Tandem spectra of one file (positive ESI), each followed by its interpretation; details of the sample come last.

Scan(spectrum="S1", precursor=772.5494, peaks={772.549: (999, "C42H79NO9P+ precursor"), 184.073: (185, "C5H15NO4P+"), 435.399: 14, 754.528: 6, 416.188: 5})
Assignment: Likely the lipid PC 34:3;O (C42H78NO9P, [M+H]+). A better scan would help confirm this. Elutes at 4.6 min.

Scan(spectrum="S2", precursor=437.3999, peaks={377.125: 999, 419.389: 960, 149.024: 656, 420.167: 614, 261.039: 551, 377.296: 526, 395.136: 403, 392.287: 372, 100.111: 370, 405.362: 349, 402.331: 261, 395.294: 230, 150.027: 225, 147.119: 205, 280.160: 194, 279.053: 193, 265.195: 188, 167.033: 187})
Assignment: Tentative composition C28H53O3+. Elutes at 4.6 min.

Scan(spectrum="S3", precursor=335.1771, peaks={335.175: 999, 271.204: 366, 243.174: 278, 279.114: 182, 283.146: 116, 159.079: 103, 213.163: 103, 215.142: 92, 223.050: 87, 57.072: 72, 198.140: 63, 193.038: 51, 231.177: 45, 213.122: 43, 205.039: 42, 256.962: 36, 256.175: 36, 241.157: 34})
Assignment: Mass differences fit C4H8 to 279.114. Formula candidates: C20H28ClO2+, score 0.11. Elutes at 4.6 min.

Scan(spectrum="S4", precursor=842.5923, peaks={842.588: (999, "C46H85NO10P+ precursor"), 184.072: (174, "C5H15NO4P+"), 824.576: (126, "C46H83NO9P+ (H2O lost)"), 839.885: 12, 742.519: 7, 799.449: 6, 644.291: 6, 624.322: 6, 782.220: 6, 643.293: 5})
Assignment: Tentative composition C46H85NO10P+. Elutes at 4.7 min.

Scan(spectrum="S5", precursor=582.2750, peaks={565.248: (999, "C29H43O7P2+ (NH3 lost)"), 509.185: (301, "C25H35O7P2+ (C4H11N lost)"), 453.122: (92, "C21H27O7P2+"), 223.052: (88, "C11H12O3P+"), 279.114: (72, "C15H20O3P+"), 335.177: 63, 271.206: (42, "C19H27O+"), 397.060: 22, 215.143: 22})
Assignment: Tentative composition C29H46NO7P2+. Elutes at 4.7 min.

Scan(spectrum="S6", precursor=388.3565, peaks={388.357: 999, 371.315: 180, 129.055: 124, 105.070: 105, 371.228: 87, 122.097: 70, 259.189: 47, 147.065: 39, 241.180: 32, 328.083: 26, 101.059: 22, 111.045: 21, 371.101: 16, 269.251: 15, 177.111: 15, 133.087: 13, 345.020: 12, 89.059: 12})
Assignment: By mass alone: 133.087 C6H13O3+, 122.097 C8H12N+, 105.070 C8H9+, 89.059 C4H9O2+. Elutes at 4.9 min.

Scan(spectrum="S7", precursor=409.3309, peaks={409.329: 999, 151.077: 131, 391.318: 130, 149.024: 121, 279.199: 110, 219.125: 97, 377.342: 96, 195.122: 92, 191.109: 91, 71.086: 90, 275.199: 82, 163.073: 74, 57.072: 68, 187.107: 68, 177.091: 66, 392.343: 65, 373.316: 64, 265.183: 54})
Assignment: By mass alone: 71.086 C5H11+. Elutes at 5.0 min.

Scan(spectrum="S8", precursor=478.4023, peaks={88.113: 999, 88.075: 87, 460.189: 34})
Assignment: By mass alone: 88.113 C5H14N+, 88.075 C4H10NO+. Formula candidates: C33H52NO+, score 0.23; C26H57NO4P+, score 0.12. Elutes at 5.0 min.

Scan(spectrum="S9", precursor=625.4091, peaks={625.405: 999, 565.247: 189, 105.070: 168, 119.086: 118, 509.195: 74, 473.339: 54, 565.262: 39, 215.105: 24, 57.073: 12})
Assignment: By mass alone: 119.086 C9H11+, 105.070 C8H9+. Elutes at 5.0 min.

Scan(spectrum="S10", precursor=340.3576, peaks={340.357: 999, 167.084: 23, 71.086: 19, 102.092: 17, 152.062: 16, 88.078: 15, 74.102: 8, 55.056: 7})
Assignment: Tentative composition C22H46NO+. The call may need more than this one scan. Elutes at 5.1 min.

Scan(spectrum="S11", precursor=366.2623, peaks={88.113: (999, "C5H14N+"), 284.295: 184, 88.076: (114, "C4H10NO+"), 366.263: (86, "C21H36NO4+ precursor")})
Assignment: Tentative composition C21H36NO4+. A better scan would help confirm this. Elutes at 5.1 min.

Scan(spectrum="S12", precursor=487.2416, peaks={417.159: (999, "C19H31O6P2+ (C5H10 lost)"), 487.237: (594, "C24H41O6P2+ precursor"), 361.094: (140, "C15H23O6P2+"), 229.005: 94, 165.030: 80, 147.117: (51, "C11H15+"), 305.033: (49, "C11H15O6P2+"), 261.042: 37, 147.018: 34})
Assignment: Ion C24H41O6P2+, likely [M+H]+ of C24H40O6P2; structure open. Elutes at 5.2 min.
Structure candidates for C24H40O6P2 [M+H]+, most likely first: CC(C)(C)COP1OCC2(CO1)COP(Oc1ccc(C(C)(C)C)cc1C(C)(C)C)OC2 (in silico), p=20% | none of these, p=80%

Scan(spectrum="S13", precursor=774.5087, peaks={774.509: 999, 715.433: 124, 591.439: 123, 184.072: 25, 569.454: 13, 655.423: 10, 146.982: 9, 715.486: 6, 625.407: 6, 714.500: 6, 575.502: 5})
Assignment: Mass differences fit C3H9N to 715.433. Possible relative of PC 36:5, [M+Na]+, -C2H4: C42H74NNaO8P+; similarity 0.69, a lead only. Elutes at 5.2 min.

Scan(spectrum="S14", precursor=806.5584, peaks={806.559: (999, "C42H81NO11P+ precursor"), 184.072: (183, "C5H15NO4P+"), 540.475: 167, 724.542: 163, 664.468: 102, 661.466: 94, 665.470: 56, 537.341: 41, 650.437: (37, "C33H65NO9P+"), 621.434: 32, 550.352: (30, "C27H53NO8P+"), 723.536: 23, 606.409: (21, "C31H61NO8P+"), 222.087: (21, "C12H14O4+•"), 690.462: 15, 341.124: (14, "C16H21O8+"), 500.481: (14, "C34H62NO+"), 541.475: 14})
Assignment: Tentative composition C42H81NO11P+. Elutes at 5.3 min.

Scan(spectrum="S15", precursor=826.5978, peaks={826.591: (999, "C46H85NO9P+ precursor"), 808.581: (243, "C46H83NO8P+ (H2O lost)"), 184.072: (141, "C5H15NO4P+"), 643.460: (31, "C35H66NO7P+•"), 806.533: 23, 643.588: (19, "C39H79O6+"), 643.527: (16, "C41H71O5+"), 725.540: 16, 723.546: 16, 767.574: 15, 664.465: 9, 800.525: 8, 795.993: 8, 774.519: 8, 739.515: 8, 767.499: 7, 504.296: 6, 765.478: 6})
Assignment: Likely the lipid PC 38:4;O (C46H84NO9P, [M+H]+). This ion alone may not settle the call. Elutes at 5.4 min.

Scan(spectrum="S16", precursor=711.4967, peaks={652.468: (999, "C41H64O6+•"), 528.475: (673, "C35H62NO2+"), 59.062: 65, 709.246: 27, 146.981: 24})
Assignment: Tentative composition C42H67N2O7+. This ion alone may not settle the call. Elutes at 5.4 min.

Scan(spectrum="S17", precursor=739.5699, peaks={739.568: (999, "C40H81N2NaO6P+ precursor"), 680.439: 319, 556.503: 215, 184.073: 92, 680.499: (84, "C37H72NNaO6P+ (C3H9N lost)"), 556.449: 73, 162.956: 45, 712.546: 26, 726.497: 20, 653.470: 19, 528.467: 17, 146.984: (15, "C4H4O4P+")})
Assignment: Composition C40H81N2NaO6P+; not identified further. Class: Sphingolipids. Elutes at 5.5 min.

Scan(spectrum="S18", precursor=801.5533, peaks={219.174: (999, "C15H23O+"), 801.553: (500, "C48H73N4O6+ precursor"), 784.527: (267, "C48H70N3O6+ (NH3 lost)"), 728.465: (50, "C44H62N3O6+ (C4H11N lost)"), 203.143: (46, "C14H19O+")})
Assignment: Tentatively Irganox 3114, CC(C)(C)c1cc(Cn2c(=O)n(Cc3cc(C(C)(C)C)c(O)c(C(C)(C)C)c3)c(=O)n(Cc3cc(C(C)(C)C)c(O)c(C(C)(C)C)c3)c2=O)cc(C(C)(C)C)c1O (C48H69N3O6, [M+NH4]+). Class: Benzene and substituted derivatives. Elutes at 5.6 min.
Structure candidates for C48H69N3O6 [M+NH4]+, most likely first: Irganox 3114, CC(C)(C)c1cc(Cn2c(=O)n(Cc3cc(C(C)(C)C)c(O)c(C(C)(C)C)c3)c(=O)n(Cc3cc(C(C)(C)C)c(O)c(C(C)(C)C)c3)c2=O)cc(C(C)(C)C)c1O, p=66% | none of these, p=34%

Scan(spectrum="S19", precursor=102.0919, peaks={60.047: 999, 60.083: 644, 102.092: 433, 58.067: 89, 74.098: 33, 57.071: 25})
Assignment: Tentative composition C5H12NO+. Elutes at 5.7 min.

Scan(spectrum="S20", precursor=551.3297, peaks={439.202: (999, "C26H32O4P+"), 551.326: (982, "C34H48O4P+ precursor"), 495.264: (619, "C30H40O4P+ (C4H8 lost)"), 383.139: (424, "C22H24O4P+"), 327.079: (212, "C18H16O4P+"), 379.414: 75, 378.407: 24, 397.423: 21})
Assignment: Tentatively bis(2,4-ditert-butylphenyl) phenyl phosphate, CC(C)(C)c1ccc(OP(=O)(Oc2ccccc2)Oc2ccc(C(C)(C)C)cc2C(C)(C)C)c(C(C)(C)C)c1 (C34H47O4P, [M+H]+). Class: Organic phosphoric acids and derivatives. Elutes at 5.7 min.
Structure candidates for C34H47O4P [M+H]+, most likely first: bis(2,4-ditert-butylphenyl) phenyl phosphate, CC(C)(C)c1ccc(OP(=O)(Oc2ccccc2)Oc2ccc(C(C)(C)C)cc2C(C)(C)C)c(C(C)(C)C)c1, p=55% | none of these, p=45%

Scan(spectrum="S21", precursor=616.4667, peaks={616.469: (999, "C32H68NNaO6P+ precursor"), 557.397: (490, "C29H59NaO6P+ (C3H9N lost)"), 104.106: (34, "C5H14NO+"), 581.384: 15, 483.387: 14, 513.367: 11})
Assignment: A weak lead: LPC O-24:0, C32H68NO6P, [M+Na]+. A better scan would help confirm this. Elutes at 5.8 min.

Scan(spectrum="S22", precursor=928.5847, peaks={651.532: 999, 928.593: (257, "C49H87NO13P+ precursor"), 911.560: (135, "C49H84O13P+ (NH3 lost)"), 625.508: 92, 868.511: 76, 910.575: (76, "C49H85NO12P+ (H2O lost)"), 844.543: 29, 911.606: 23, 889.956: 22, 824.524: 22})
Assignment: A weak lead: PI 40:6, C49H83O13P, [M+NH4]+. Elutes at 5.8 min.

Scan(spectrum="S23", precursor=802.5353, peaks={802.536: (999, "C44H78NNaO8P+ precursor"), 743.461: (177, "C41H69NaO8P+ (C3H9N lost)"), 619.469: 175, 597.487: 15, 146.981: (10, "C2H5NaO4P+"), 799.948: 8, 219.173: 7, 184.072: 5})
Assignment: Likely the lipid PC 36:5 (C44H78NO8P, [M+Na]+). Elutes at 5.9 min.

Scan(spectrum="S24", precursor=661.5278, peaks={520.507: (999, "C34H66NO2+"), 661.532: (711, "C36H74N2O6P+ precursor"), 502.498: (354, "C34H64NO+"), 643.517: (136, "C36H72N2O5P+ (H2O lost)"), 264.268: (123, "C18H34N+"), 280.263: (59, "C18H34NO+"), 600.479: 24, 256.265: 20})
Assignment: Likely the lipid PE-Cer 34:1;O2 (C36H73N2O6P, [M+H]+). Elutes at 6.0 min.

Scan(spectrum="S25", precursor=714.5054, peaks={573.487: (999, "C37H65O4+"), 714.505: (487, "C39H73NO8P+ precursor"), 184.072: (214, "C5H15NO4P+"), 283.262: (111, "C18H35O2+"), 703.574: 78, 572.457: 77, 215.126: 60, 456.370: (45, "C26H50NO5+"), 199.133: (41, "C11H19O3+"), 498.415: 39, 185.119: 36, 260.148: 34, 326.306: 33, 229.144: 32, 586.475: 28, 666.481: 25, 502.490: 24, 512.431: 22})
Assignment: Tentative composition C39H73NO8P+. Elutes at 6.0 min.

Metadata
Preparation in this study: Serum lipid extraction.
Method: LC-QTOF positive mode
Run type: pooled QC
Study: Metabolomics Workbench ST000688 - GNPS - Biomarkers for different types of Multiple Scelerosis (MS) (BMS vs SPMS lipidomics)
